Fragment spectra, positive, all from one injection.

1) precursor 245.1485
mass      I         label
68.0495   0.07      C4H6N+ loss of C7H15NO4
86.0601   0.17      C4H8NO+ loss of C7H13NO3
86.0965   0.49      C5H12N+ loss of C6H9NO4
87.1000   0.03
132.0658  1.00      C5H10NO3+ loss of C6H11NO
133.0689  0.07
245.1502  0.04      C11H21N2O4+ precursor
Result: Likely CC(C)CC(N)C(=O)N1CC(O)CC1C(=O)O or a close isomer (C11H20N2O4, [M+H]+). (p = 0.70). Retention 2.7 min.
Candidates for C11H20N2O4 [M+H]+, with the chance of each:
- CC(C)CC(N)C(=O)N1CC(O)CC1C(=O)O: 0.70
- isoleucyl-hydroxyproline, CCC(C)C(N)C(=O)N1CC(O)CC1C(=O)O: 0.13
- none of these: 0.17

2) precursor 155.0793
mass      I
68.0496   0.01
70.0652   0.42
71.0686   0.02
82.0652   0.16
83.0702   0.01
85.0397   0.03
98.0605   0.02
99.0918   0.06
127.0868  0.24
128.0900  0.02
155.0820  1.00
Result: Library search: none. Formula: undetermined. Small ions: 99.0918 C5H11N2+, 85.0397 C3H5N2O+, 70.0652 C4H8N+. Often a marker: 70.0652 (proline immonium); isomers are possible. Retention 2.7 min.

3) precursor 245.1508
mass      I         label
68.0496   0.07      C4H6N+ loss of C7H15NO4
86.0602   0.18      C4H8NO+ loss of C7H13NO3
86.0966   0.49      C5H12N+ loss of C6H9NO4
87.0999   0.03
132.0661  1.00      C5H10NO3+ loss of C6H11NO
133.0694  0.06
245.1506  0.03      C11H21N2O4+ precursor
Result: Likely CC(C)CC(N)C(=O)N1CC(O)CC1C(=O)O or a close isomer (C11H20N2O4, [M+H]+). (p = 0.70). Retention 2.8 min.
Candidates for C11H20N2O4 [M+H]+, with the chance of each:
- CC(C)CC(N)C(=O)N1CC(O)CC1C(=O)O: 0.70
- isoleucyl-hydroxyproline, CCC(C)C(N)C(=O)N1CC(O)CC1C(=O)O: 0.13
- none of these: 0.17

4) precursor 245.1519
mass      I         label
68.0496   0.07      C4H6N+ loss of C7H15NO4
86.0601   0.17      C4H8NO+ loss of C7H13NO3
86.0965   0.50      C5H12N+ loss of C6H9NO4
87.0999   0.03
132.0658  1.00      C5H10NO3+ loss of C6H11NO
133.0693  0.06
245.1498  0.03      C11H21N2O4+ precursor
Result: Likely formula C11H20N2O4 ([M+H]+, ion C11H21N2O4+). Class: Carboxylic acids and derivatives. (p = 0.88). Retention 2.8 min.
Candidates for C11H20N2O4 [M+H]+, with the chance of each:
- CC(C)CC(N)C(=O)N1CC(O)CC1C(=O)O: 0.07
- isoleucyl-hydroxyproline, CCC(C)C(N)C(=O)N1CC(O)CC1C(=O)O: 0.07
- none of these: 0.86

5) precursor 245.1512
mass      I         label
68.0492   0.07      C4H6N+ loss of C7H15NO4
86.0599   0.17      C4H8NO+ loss of C7H13NO3
86.0962   0.50      C5H12N+ loss of C6H9NO4
87.0997   0.03
132.0654  1.00      C5H10NO3+ loss of C6H11NO
133.0687  0.06
245.1496  0.04      C11H21N2O4+ precursor
Result: Likely CC(C)CC(N)C(=O)N1CC(O)CC1C(=O)O or a close isomer (C11H20N2O4, [M+H]+). Class: Carboxylic acids and derivatives. (p = 0.70). Retention 2.8 min.
Candidates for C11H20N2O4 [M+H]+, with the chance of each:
- CC(C)CC(N)C(=O)N1CC(O)CC1C(=O)O: 0.70
- isoleucyl-hydroxyproline, CCC(C)C(N)C(=O)N1CC(O)CC1C(=O)O: 0.13
- none of these: 0.17

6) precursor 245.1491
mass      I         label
68.0493   0.09      C4H6N+ loss of C7H15NO4
86.0598   0.21      C4H8NO+ loss of C7H13NO3
86.0961   0.50      C5H12N+ loss of C6H9NO4
87.0996   0.03
132.0653  1.00      C5H10NO3+ loss of C6H11NO
133.0686  0.06
245.1493  0.03      C11H21N2O4+ precursor
Result: Likely CC(C)CC(N)C(=O)N1CC(O)CC1C(=O)O or a close isomer (C11H20N2O4, [M+H]+). Class: Carboxylic acids and derivatives. (p = 0.70). Retention 2.8 min.
Candidates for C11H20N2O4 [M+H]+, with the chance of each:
- CC(C)CC(N)C(=O)N1CC(O)CC1C(=O)O: 0.70
- isoleucyl-hydroxyproline, CCC(C)C(N)C(=O)N1CC(O)CC1C(=O)O: 0.13
- none of these: 0.17

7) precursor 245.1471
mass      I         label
68.0493   0.07      C4H6N+ loss of C7H15NO4
86.0599   0.17      C4H8NO+ loss of C7H13NO3
86.0963   0.48      C5H12N+ loss of C6H9NO4
87.0997   0.03
132.0655  1.00      C5H10NO3+ loss of C6H11NO
133.0686  0.06
245.1496  0.03      C11H21N2O4+ precursor
Result: Likely CC(C)CC(N)C(=O)N1CC(O)CC1C(=O)O or a close isomer (C11H20N2O4, [M+H]+). (p = 0.70). Retention 2.9 min.
Candidates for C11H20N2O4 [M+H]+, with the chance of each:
- CC(C)CC(N)C(=O)N1CC(O)CC1C(=O)O: 0.70
- isoleucyl-hydroxyproline, CCC(C)C(N)C(=O)N1CC(O)CC1C(=O)O: 0.13
- none of these: 0.17

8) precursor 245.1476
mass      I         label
68.0493   0.07      C4H6N+ loss of C7H15NO4
86.0601   0.18      C4H8NO+ loss of C7H13NO3
86.0963   0.51      C5H12N+ loss of C6H9NO4
87.0995   0.03
132.0655  1.00      C5H10NO3+ loss of C6H11NO
133.0690  0.05
245.1496  0.03      C11H21N2O4+ precursor
Result: Likely CC(C)CC(N)C(=O)N1CC(O)CC1C(=O)O or a close isomer (C11H20N2O4, [M+H]+). Class: Carboxylic acids and derivatives. (p = 0.70). Retention 2.9 min.
Candidates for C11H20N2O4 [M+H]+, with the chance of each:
- CC(C)CC(N)C(=O)N1CC(O)CC1C(=O)O: 0.70
- isoleucyl-hydroxyproline, CCC(C)C(N)C(=O)N1CC(O)CC1C(=O)O: 0.13
- none of these: 0.17

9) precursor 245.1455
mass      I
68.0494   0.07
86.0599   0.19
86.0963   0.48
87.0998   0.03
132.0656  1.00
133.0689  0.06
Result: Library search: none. Formula: undetermined. Small ions: 86.0963 C5H12N+. Often a marker: 86.0963 (leucine or isoleucine immonium); isomers are possible. Retention 2.9 min.

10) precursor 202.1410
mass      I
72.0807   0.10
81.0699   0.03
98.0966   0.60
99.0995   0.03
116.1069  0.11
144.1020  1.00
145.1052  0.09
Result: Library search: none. Formula: undetermined. Retention 2.9 min.

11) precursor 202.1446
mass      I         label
72.0805   0.09      C4H10N+ valine immonium
81.0696   0.03
98.0964   0.66      C6H12N+ loss of C4H8O3
99.1001   0.04
116.1070  0.12      C6H14NO+ loss of C4H6O2
144.1019  1.00      C7H14NO2+ (piece *C(C)NC(C(=O)O)C(C)C)
145.1053  0.09
Result: Likely CC(=O)CC(C)NC(C(=O)O)C(C)C (C10H19NO3, [M+H]+). Class: Carboxylic acids and derivatives. (p = 0.72). Retention 3.0 min.
Candidates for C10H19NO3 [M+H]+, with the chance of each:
- CC(=O)CC(C)NC(C(=O)O)C(C)C: 0.72
- none of these: 0.28

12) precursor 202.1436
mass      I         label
72.0808   0.06      C4H10N+ valine immonium
81.0700   0.02
98.0967   0.57      C6H12N+ loss of C4H8O3
99.1001   0.03
116.1073  0.11      C6H14NO+ loss of C4H6O2
144.1022  1.00      C7H14NO2+ (piece *C(C)NC(C(=O)O)C(C)C)
145.1056  0.09
Result: Likely CC(=O)CC(C)NC(C(=O)O)C(C)C (C10H19NO3, [M+H]+). Class: Carboxylic acids and derivatives. (p = 0.72). Retention 3.0 min.
Candidates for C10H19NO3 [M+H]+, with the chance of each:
- CC(=O)CC(C)NC(C(=O)O)C(C)C: 0.72
- none of these: 0.28

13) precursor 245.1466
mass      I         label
68.0494   0.09      C4H6N+ loss of C7H15NO4
86.0601   0.23      C4H8NO+ loss of C7H13NO3
86.0965   0.48      C5H12N+ loss of C6H9NO4
87.0998   0.03
132.0658  1.00      C5H10NO3+ loss of C6H11NO
133.0693  0.06
245.1501  0.03      C11H21N2O4+ precursor
Result: Likely formula C11H20N2O4 ([M+H]+, ion C11H21N2O4+). Class: Carboxylic acids and derivatives. (p = 0.87). Retention 3.1 min.
Candidates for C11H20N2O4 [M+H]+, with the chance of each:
- CC(C)CC(N)C(=O)N1CC(O)CC1C(=O)O: 0.18
- isoleucyl-hydroxyproline, CCC(C)C(N)C(=O)N1CC(O)CC1C(=O)O: 0.10
- none of these: 0.72

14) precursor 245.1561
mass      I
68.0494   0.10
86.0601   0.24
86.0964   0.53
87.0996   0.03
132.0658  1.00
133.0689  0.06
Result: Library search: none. Formula: undetermined. Retention 3.1 min.

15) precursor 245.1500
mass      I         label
68.0495   0.10      C4H6N+ loss of C7H15NO4
86.0601   0.21      C4H8NO+ loss of C7H13NO3
86.0965   0.50      C5H12N+ loss of C6H9NO4
87.0998   0.03
132.0657  1.00      C5H10NO3+ loss of C6H11NO
133.0689  0.06
245.1503  0.03      C11H21N2O4+ precursor
Result: Likely CC(C)CC(N)C(=O)N1CC(O)CC1C(=O)O or a close isomer (C11H20N2O4, [M+H]+). Class: Carboxylic acids and derivatives. (p = 0.70). Retention 3.1 min.
Candidates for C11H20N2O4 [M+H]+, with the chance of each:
- CC(C)CC(N)C(=O)N1CC(O)CC1C(=O)O: 0.70
- isoleucyl-hydroxyproline, CCC(C)C(N)C(=O)N1CC(O)CC1C(=O)O: 0.13
- none of these: 0.17

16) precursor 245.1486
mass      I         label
68.0495   0.09      C4H6N+ loss of C7H15NO4
86.0601   0.24      C4H8NO+ loss of C7H13NO3
86.0964   0.51      C5H12N+ loss of C6H9NO4
87.0997   0.03
132.0658  1.00      C5H10NO3+ loss of C6H11NO
133.0692  0.06
245.1502  0.03      C11H21N2O4+ precursor
Result: Likely CC(C)CC(N)C(=O)N1CC(O)CC1C(=O)O or a close isomer (C11H20N2O4, [M+H]+). Class: Carboxylic acids and derivatives. (p = 0.70). Retention 3.1 min.
Candidates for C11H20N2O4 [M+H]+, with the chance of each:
- CC(C)CC(N)C(=O)N1CC(O)CC1C(=O)O: 0.70
- isoleucyl-hydroxyproline, CCC(C)C(N)C(=O)N1CC(O)CC1C(=O)O: 0.13
- none of these: 0.17

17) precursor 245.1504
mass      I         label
68.0494   0.09      C4H6N+ loss of C7H15NO4
86.0600   0.21      C4H8NO+ loss of C7H13NO3
86.0964   0.50      C5H12N+ loss of C6H9NO4
87.0995   0.03
132.0656  1.00      C5H10NO3+ loss of C6H11NO
133.0689  0.06
245.1497  0.04      C11H21N2O4+ precursor
Result: Likely CC(C)CC(N)C(=O)N1CC(O)CC1C(=O)O or a close isomer (C11H20N2O4, [M+H]+). Class: Carboxylic acids and derivatives. (p = 0.70). Retention 3.2 min.
Candidates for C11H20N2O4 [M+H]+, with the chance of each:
- CC(C)CC(N)C(=O)N1CC(O)CC1C(=O)O: 0.70
- isoleucyl-hydroxyproline, CCC(C)C(N)C(=O)N1CC(O)CC1C(=O)O: 0.13
- none of these: 0.17

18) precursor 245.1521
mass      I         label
68.0492   0.10      C4H6N+ loss of C7H15NO4
86.0598   0.23      C4H8NO+ loss of C7H13NO3
86.0962   0.49      C5H12N+ loss of C6H9NO4
87.0994   0.03
132.0654  1.00      C5H10NO3+ loss of C6H11NO
133.0687  0.05
245.1497  0.03      C11H21N2O4+ precursor
Result: Likely formula C11H20N2O4 ([M+H]+, ion C11H21N2O4+). Class: Carboxylic acids and derivatives. (p = 0.88). Retention 3.2 min.
Candidates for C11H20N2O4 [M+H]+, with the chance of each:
- CC(C)CC(N)C(=O)N1CC(O)CC1C(=O)O: 0.07
- isoleucyl-hydroxyproline, CCC(C)C(N)C(=O)N1CC(O)CC1C(=O)O: 0.07
- none of these: 0.86

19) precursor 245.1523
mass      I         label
68.0491   0.07      C4H6N+ loss of C7H15NO4
86.0598   0.17      C4H8NO+ loss of C7H13NO3
86.0961   0.50      C5H12N+ loss of C6H9NO4
87.0994   0.03
132.0652  1.00      C5H10NO3+ loss of C6H11NO
133.0685  0.06
245.1495  0.03      C11H21N2O4+ precursor
Result: Likely formula C11H20N2O4 ([M+H]+, ion C11H21N2O4+). Class: Carboxylic acids and derivatives. (p = 0.88). Retention 3.2 min.
Candidates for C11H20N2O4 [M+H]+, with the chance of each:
- CC(C)CC(N)C(=O)N1CC(O)CC1C(=O)O: 0.07
- isoleucyl-hydroxyproline, CCC(C)C(N)C(=O)N1CC(O)CC1C(=O)O: 0.07
- none of these: 0.86

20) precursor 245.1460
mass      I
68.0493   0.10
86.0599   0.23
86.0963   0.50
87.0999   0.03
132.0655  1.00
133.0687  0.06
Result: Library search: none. Formula: undetermined. Small ions: 86.0963 C5H12N+. Often a marker: 86.0963 (leucine or isoleucine immonium); isomers are possible. Retention 3.2 min.

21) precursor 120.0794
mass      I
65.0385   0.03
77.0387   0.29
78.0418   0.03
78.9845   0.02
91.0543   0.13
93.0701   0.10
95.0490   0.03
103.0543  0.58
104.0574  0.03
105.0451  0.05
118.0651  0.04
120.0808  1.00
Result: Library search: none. Formula: undetermined. Small ions: 118.0651 C8H8N+, 103.0543 C8H7+, 93.0701 C7H9+, 91.0543 C7H7+, 77.0387 C6H5+, 65.0385 C5H5+. Often a marker: 91.0543 (benzyl or tropylium); isomers are possible. Retention 3.3 min.

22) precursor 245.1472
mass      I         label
68.0495   0.08      C4H6N+ loss of C7H15NO4
86.0601   0.18      C4H8NO+ loss of C7H13NO3
86.0965   0.49      C5H12N+ loss of C6H9NO4
87.0997   0.03
132.0658  1.00      C5H10NO3+ loss of C6H11NO
133.0693  0.05
245.1505  0.04      C11H21N2O4+ precursor
Result: Likely CC(C)CC(N)C(=O)N1CC(O)CC1C(=O)O or a close isomer (C11H20N2O4, [M+H]+). Class: Carboxylic acids and derivatives. (p = 0.70). Retention 3.3 min.
Candidates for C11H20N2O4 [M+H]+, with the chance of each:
- CC(C)CC(N)C(=O)N1CC(O)CC1C(=O)O: 0.70
- isoleucyl-hydroxyproline, CCC(C)C(N)C(=O)N1CC(O)CC1C(=O)O: 0.13
- none of these: 0.17

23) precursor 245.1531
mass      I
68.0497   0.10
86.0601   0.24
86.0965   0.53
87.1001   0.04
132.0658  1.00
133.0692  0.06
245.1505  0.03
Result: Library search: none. Formula: undetermined. Small ions: 86.0965 C5H12N+, 68.0497 C4H6N+. Often a marker: 86.0965 (leucine or isoleucine immonium); isomers are possible. Retention 3.3 min.

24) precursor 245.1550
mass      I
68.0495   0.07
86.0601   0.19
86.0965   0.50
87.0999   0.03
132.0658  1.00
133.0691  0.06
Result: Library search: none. Formula: undetermined. Retention 3.3 min.

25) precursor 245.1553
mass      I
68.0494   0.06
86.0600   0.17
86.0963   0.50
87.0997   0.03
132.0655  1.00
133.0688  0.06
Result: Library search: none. Formula: undetermined. Retention 3.3 min.

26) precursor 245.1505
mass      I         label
68.0494   0.07      C4H6N+ loss of C7H15NO4
86.0600   0.17      C4H8NO+ loss of C7H13NO3
86.0963   0.49      C5H12N+ loss of C6H9NO4
87.0998   0.03
132.0656  1.00      C5H10NO3+ loss of C6H11NO
133.0688  0.06
245.1501  0.04      C11H21N2O4+ precursor
Result: Likely CC(C)CC(N)C(=O)N1CC(O)CC1C(=O)O or a close isomer (C11H20N2O4, [M+H]+). (p = 0.70). Retention 3.4 min.
Candidates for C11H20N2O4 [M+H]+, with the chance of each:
- CC(C)CC(N)C(=O)N1CC(O)CC1C(=O)O: 0.70
- isoleucyl-hydroxyproline, CCC(C)C(N)C(=O)N1CC(O)CC1C(=O)O: 0.13
- none of these: 0.17

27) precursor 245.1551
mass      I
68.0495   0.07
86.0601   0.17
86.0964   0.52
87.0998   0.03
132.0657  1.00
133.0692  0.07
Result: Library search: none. Formula: undetermined. Retention 3.4 min.

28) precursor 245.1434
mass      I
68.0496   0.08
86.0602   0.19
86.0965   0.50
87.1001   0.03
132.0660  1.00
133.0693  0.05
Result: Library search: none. Formula: undetermined. Small ions: 86.0965 C5H12N+, 86.0602 C4H8NO+, 68.0496 C4H6N+. Often a marker: 86.0965 (leucine or isoleucine immonium); isomers are possible. Retention 3.4 min.

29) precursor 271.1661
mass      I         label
70.0651   0.58      C4H8N+
116.0705  0.12      C5H10NO2+ loss of C8H13NO2
127.0866  0.24      C6H11N2O+ loss of C7H12O3
155.0817  0.12      C7H11N2O2+ loss of C6H12O2
167.1168  0.04
173.0922  0.06      C7H13N2O3+ loss of C6H10O
213.1237  1.00      C10H17N2O3+ loss of C3H6O
214.1268  0.15
215.1396  0.12      C10H19N2O3+ loss of C3H4O
Result: Likely formula C13H22N2O4 ([M+H]+, ion C13H23N2O4+). Class: Carboxylic acids and derivatives. (p = 0.71). Retention 3.5 min.
Candidates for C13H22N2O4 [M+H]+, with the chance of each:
- CC(=O)CC(C)(C)NCC(=O)N1CCCC1C(=O)O (in silico): 0.17
- none of these: 0.83

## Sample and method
Listed for the study as a whole: Alphaproteobacteria, Gammaproteobacteria, Epsilonproteobacteria, Rubrobacteridae
Mass spectrometer: maXis
Method: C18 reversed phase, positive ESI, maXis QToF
Material: bacterial cells
Extract: acetone extract of biomass
Project: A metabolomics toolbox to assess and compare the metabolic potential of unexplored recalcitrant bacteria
